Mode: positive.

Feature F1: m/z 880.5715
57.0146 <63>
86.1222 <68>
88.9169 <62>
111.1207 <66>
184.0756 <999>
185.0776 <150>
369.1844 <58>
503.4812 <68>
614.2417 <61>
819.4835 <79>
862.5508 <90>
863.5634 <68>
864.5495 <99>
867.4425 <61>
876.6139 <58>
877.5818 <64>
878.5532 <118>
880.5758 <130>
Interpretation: Ion C48H83NO11P+, likely [M+H]+ of C48H82NO11P; structure open. Class: Glycerophospholipids. (p = 0.74). Retention time: 536 s.

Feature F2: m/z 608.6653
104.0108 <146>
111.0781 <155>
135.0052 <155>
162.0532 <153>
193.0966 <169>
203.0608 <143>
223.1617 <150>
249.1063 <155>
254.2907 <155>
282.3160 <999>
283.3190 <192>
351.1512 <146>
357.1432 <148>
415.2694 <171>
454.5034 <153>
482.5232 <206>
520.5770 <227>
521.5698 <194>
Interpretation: Best ion formula, uncertain: C41H86NO+. A better scan would help confirm this. Much of the strong signal is not assigned to this ion. Retention time: 695 s.

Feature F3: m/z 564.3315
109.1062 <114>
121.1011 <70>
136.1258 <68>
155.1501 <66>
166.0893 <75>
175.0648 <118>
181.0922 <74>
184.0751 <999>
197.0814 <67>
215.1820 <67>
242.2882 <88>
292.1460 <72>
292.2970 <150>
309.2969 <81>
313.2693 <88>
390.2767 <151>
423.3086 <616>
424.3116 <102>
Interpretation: Best ion formula, uncertain: C27H51NO9P+. (p = 0.57). Retention time: 437 s.

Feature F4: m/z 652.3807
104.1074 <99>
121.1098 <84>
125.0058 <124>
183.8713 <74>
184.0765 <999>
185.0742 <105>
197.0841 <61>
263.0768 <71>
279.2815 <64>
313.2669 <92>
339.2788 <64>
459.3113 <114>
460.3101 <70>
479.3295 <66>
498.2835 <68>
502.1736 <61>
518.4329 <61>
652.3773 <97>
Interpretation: Fragment formulas: 459.3113 C28H43O5+, 104.1074 C5H14NO+. Best ion formula, uncertain: C31H59NO11P+. Retention time: 410 s.

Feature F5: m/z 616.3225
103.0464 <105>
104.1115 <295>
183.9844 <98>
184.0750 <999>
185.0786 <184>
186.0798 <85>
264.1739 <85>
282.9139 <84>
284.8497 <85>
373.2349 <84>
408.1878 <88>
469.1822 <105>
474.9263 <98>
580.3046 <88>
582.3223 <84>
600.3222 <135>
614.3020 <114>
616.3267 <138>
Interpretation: Fragments: 580.3046 C30H47NO8P+, 373.2349 C16H38O7P+. Best ion formula, uncertain: C30H51NO10P+. (p = 0.56). Retention time: 322 s.

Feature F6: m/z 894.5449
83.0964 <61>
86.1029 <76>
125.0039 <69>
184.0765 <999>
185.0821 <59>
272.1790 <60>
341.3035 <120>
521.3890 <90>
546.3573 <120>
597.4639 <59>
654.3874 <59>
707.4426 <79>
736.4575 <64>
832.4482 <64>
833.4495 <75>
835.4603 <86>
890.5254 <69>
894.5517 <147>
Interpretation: Fragments: 546.3573 C28H53NO7P+, 341.3035 C21H41O3+. Best ion formula, uncertain: C48H81NO12P+. Class: Glycerophospholipids. (p = 0.57). Retention time: 455 s.

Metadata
Organism: Mus musculus
Instrument: maXis
Preparation in this study: Tissue and swab extracts in ethanol-water (9:1) or methanol-water (1:1) with sulfa drug internal standards; reverse phase C18 LC-MS, ESI positive, maXis impact HD QTOF.
Method: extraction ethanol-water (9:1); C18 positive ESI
Sex: female
Extract: ethanol-water (9:1)
Health: healthy
Genotype: specific pathogen free
Dataset: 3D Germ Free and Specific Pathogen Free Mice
Keywords: mouse
Accession: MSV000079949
